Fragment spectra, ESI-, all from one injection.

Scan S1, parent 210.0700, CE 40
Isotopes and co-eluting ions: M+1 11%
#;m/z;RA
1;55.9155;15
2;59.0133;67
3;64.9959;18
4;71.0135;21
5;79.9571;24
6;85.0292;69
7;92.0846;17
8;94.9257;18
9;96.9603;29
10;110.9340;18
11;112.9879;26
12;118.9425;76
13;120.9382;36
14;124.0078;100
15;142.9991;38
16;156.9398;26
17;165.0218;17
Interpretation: The ion is C7H13O7-. The selected precursor is its M+1 isotope peak. Retention 0.9 min.

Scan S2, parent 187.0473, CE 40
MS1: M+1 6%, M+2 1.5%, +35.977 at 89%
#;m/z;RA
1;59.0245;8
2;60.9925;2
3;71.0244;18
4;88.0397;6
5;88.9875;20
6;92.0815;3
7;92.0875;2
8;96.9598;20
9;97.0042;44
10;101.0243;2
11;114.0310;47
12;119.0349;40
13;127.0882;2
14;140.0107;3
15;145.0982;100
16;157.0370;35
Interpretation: Mass differences fit CH2O to 157.0370. C5H7N4O4-; most likely C5H8N4O4 as [M-H]-. No structure assigned. Retention 0.9 min.
Candidates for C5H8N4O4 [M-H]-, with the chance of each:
  1-(2,5-dioxoimidazolidin-4-yl)-3-(hydroxymethyl)urea, O=C(NCO)NC1NC(=O)NC1=O (0.35)
  [3-(hydroxymethyl)-2,5-dioxoimidazolidin-4-yl]urea, NC(=O)NC1C(=O)NC(=O)N1CO (0.11)
  none of these (0.54)

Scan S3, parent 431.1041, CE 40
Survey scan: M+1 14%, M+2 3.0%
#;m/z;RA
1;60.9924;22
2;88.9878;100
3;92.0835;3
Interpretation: Formula candidates: C14H23O15- 0.74. Retention 0.9 min.

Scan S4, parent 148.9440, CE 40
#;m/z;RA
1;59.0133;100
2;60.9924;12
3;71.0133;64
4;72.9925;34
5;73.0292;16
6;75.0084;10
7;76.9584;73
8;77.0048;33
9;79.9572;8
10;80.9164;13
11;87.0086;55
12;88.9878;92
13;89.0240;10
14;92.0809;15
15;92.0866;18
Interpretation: No annotation. The spectrum may be mixed. Retention 0.7 min.

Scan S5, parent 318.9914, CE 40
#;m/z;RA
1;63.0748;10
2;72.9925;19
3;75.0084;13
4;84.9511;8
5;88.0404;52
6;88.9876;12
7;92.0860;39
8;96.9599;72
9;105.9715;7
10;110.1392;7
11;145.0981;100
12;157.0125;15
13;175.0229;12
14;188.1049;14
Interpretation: Unknown. Retention 0.9 min.

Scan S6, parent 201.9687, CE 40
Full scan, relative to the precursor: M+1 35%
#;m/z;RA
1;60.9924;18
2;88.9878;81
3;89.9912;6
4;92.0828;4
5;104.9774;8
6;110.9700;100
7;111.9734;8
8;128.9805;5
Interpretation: Reads as inorganic or metal-containing ion. Retention 0.9 min.

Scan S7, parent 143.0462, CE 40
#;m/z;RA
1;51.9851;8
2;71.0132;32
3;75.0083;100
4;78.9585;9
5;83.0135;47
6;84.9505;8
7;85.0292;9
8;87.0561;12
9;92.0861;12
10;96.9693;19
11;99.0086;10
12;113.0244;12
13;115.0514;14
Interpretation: C5H7N2O3-; most likely C5H8N2O3 as [M-H]-. No structure assigned. The spectrum may be mixed. Retention 0.9 min.

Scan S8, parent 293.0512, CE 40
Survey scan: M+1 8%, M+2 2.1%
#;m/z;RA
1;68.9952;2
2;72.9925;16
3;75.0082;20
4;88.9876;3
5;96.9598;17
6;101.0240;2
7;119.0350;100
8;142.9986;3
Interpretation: C10H13O10-; most likely C10H14O10 as [M-H]-. No structure assigned. Retention 1.0 min.
Candidates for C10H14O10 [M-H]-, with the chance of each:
  CC(O)C(O)C(=O)OC(=O)C(=O)OC(=O)C(O)C(C)O (in silico) (0.11)
  O=C(CO)OCC(=O)OCC(=O)OCC(=O)OCCO (0.08)
  O=C(CO)OC(=O)COCCOCC(=O)OC(=O)CO (0.05)
  O=C(CO)OCCOC(=O)COC(=O)COC(=O)CO (0.04)
  none of these (0.72)

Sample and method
Organism or sample type: Canis lupus familiaris
Instrument: Thermo Q Exactive Orbitrap
Material: serum
Sample metadata: chromatography: Reversed phase; ACE Excel 2 C18-PFP (100 x 2.1mm, 2um)
Title: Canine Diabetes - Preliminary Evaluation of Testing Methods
